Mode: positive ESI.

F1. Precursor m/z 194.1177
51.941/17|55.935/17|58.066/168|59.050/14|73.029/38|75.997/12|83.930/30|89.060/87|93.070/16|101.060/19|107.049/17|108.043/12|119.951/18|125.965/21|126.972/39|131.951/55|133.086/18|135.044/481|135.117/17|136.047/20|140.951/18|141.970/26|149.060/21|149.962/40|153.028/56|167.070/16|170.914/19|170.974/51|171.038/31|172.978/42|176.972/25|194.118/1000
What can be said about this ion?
Tentative composition C11H16NO2+. It comes off at 544 s.
Peak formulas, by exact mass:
- 58.066: C3H8N+
- 73.029: C3H5O2+
- 101.060: C5H9O2+ (loss of C6H7N)
- 135.044: C8H7O2+ (loss of C3H9N)
- 149.060: C9H9O2+ (loss of C2H7N)
- 194.118: C11H16NO2+ (precursor)
Possible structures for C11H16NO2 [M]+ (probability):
- (3-carboxyphenyl)methyl-trimethylazanium, C[N+](C)(C)Cc1cccc(C(=O)O)c1 28%
- (4-carboxyphenyl)methyl-trimethylazanium, C[N+](C)(C)Cc1ccc(C(=O)O)cc1 5%
- none of these 67%

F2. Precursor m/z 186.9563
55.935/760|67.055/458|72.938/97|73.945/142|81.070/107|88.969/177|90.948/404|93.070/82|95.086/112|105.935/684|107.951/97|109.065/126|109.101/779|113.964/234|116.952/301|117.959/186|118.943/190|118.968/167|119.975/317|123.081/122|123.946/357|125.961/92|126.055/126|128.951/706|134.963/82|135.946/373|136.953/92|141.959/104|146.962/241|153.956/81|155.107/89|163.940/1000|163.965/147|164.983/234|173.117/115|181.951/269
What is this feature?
Likely inorganic or metal-containing ion. It comes off at 542 s.

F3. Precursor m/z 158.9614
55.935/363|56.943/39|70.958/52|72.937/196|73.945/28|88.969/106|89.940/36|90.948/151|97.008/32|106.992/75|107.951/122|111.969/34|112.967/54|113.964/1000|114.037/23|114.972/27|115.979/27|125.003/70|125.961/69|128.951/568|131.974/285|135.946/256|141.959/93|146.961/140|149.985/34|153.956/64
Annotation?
Likely inorganic or metal-containing ion. It comes off at 528 s.

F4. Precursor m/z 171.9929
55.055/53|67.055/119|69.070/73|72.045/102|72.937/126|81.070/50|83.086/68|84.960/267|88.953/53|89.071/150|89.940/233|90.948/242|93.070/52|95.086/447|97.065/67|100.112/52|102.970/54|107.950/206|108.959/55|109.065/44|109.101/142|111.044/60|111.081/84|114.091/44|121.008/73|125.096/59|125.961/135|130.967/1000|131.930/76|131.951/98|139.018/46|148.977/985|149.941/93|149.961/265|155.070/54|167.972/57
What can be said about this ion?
Probably not a sample metabolite as such: iron adduct ion, FeC4H8N2O2+. It comes off at 534 s.

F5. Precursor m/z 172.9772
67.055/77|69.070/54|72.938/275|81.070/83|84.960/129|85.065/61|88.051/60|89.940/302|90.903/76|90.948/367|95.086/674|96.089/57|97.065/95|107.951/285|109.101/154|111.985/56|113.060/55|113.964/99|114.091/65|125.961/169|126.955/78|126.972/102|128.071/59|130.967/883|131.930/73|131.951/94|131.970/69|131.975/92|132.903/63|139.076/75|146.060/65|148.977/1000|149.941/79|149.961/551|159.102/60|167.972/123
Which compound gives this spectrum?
Likely inorganic or metal-containing ion. It comes off at 528 s.

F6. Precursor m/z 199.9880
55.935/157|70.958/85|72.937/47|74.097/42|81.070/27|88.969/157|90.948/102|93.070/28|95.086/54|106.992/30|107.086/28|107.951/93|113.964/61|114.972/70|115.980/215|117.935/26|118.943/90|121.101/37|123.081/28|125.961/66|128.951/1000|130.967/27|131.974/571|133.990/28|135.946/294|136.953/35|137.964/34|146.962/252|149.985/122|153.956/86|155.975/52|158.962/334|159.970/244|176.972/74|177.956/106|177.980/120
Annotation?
Likely inorganic or metal-containing ion. It comes off at 527 s.

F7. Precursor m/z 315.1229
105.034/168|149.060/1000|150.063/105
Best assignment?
Likely Diethylene glycol dibenzoate, O=C(OCCOCCOC(=O)c1ccccc1)c1ccccc1 (C18H18O5, [M+H]+). It comes off at 547 s.
Peak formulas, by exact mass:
- 105.034: C7H5O+ benzoyl
- 149.060: C9H9O2+
Possible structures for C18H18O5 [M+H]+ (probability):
- Diethylene glycol dibenzoate, O=C(OCCOCCOC(=O)c1ccccc1)c1ccccc1 84%
- none of these 16%

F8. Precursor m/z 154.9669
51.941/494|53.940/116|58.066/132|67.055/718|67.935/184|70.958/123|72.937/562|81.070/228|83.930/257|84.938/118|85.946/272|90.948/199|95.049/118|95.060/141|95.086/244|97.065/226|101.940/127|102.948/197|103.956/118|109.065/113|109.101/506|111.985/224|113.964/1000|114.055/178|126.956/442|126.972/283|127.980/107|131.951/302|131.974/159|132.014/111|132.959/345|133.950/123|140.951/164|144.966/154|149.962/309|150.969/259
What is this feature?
Likely inorganic or metal-containing ion. It comes off at 533 s.

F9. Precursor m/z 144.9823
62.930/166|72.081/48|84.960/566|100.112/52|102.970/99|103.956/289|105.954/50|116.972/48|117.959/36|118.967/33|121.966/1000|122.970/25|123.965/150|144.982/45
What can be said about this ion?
Likely inorganic or metal-containing ion. It comes off at 543 s.

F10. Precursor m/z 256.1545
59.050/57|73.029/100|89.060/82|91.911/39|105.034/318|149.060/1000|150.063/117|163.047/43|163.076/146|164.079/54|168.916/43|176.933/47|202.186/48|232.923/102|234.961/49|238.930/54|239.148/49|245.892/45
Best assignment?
Likely formula C13H18O4 ([M+NH4]+, ion C13H22NO4+). Some main peaks are unassigned, so the spectrum may be mixed. It comes off at 535 s.

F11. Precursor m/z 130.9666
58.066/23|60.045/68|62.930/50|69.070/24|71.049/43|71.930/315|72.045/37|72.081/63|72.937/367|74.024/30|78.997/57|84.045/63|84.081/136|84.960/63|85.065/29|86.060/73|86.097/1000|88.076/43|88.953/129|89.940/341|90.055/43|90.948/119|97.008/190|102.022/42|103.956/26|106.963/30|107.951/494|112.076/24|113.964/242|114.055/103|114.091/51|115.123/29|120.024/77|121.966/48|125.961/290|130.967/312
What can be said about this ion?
Probably not a sample metabolite as such: iron adduct ion, FeC2H5NO2+. It comes off at 530 s.

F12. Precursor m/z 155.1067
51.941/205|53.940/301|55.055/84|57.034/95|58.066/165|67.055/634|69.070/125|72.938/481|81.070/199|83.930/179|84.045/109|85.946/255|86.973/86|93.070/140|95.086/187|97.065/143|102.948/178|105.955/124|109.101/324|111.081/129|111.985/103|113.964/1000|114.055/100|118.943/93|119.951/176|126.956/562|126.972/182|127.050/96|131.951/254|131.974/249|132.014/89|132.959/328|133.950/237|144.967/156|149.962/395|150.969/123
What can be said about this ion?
Ion formula C9H15O2+; adduct and structure open. This scan alone may not settle the call. Some main peaks are unassigned, so the spectrum may be mixed. It comes off at 543 s.

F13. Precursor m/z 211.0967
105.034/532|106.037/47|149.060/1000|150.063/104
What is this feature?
Tentatively 2-(2-Hydroxyethoxy)ethyl benzoate, O=C(OCCOCCO)c1ccccc1 or a related isomer (C11H14O4, [M+H]+). Likely class: Benzene and substituted derivatives. It comes off at 529 s.
Peak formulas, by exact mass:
- 105.034: C7H5O+
- 149.060: C9H9O2+ (loss of C2H6O2)
Possible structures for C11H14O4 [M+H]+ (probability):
- 2-(2-Hydroxyethoxy)ethyl benzoate, O=C(OCCOCCO)c1ccccc1 44%
- none of these 56%

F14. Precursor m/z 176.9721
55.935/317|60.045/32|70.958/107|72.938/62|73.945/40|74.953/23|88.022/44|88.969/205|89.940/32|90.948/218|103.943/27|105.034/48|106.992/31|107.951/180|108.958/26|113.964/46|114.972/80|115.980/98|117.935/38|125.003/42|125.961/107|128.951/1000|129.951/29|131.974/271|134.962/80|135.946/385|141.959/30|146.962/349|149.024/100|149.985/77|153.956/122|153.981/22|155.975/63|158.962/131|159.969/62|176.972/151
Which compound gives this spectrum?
Likely inorganic or metal-containing ion. It comes off at 530 s.

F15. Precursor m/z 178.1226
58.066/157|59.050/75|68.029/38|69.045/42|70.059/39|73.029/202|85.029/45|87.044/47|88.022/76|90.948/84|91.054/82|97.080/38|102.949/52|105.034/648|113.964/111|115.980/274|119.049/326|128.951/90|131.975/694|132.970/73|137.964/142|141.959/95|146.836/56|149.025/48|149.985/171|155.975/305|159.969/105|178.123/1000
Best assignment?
Tentative composition C11H16NO+. It comes off at 546 s.

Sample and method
Organism: Mus musculus
Instrument: Q Exactive
Preparation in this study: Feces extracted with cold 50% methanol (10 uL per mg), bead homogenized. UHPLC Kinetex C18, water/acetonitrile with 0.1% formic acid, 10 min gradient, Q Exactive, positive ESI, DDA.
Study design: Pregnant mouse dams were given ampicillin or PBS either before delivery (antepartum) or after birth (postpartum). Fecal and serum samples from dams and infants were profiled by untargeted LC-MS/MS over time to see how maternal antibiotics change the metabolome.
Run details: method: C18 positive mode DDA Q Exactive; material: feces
Project: Maternal Infant Mouse Antibiotics
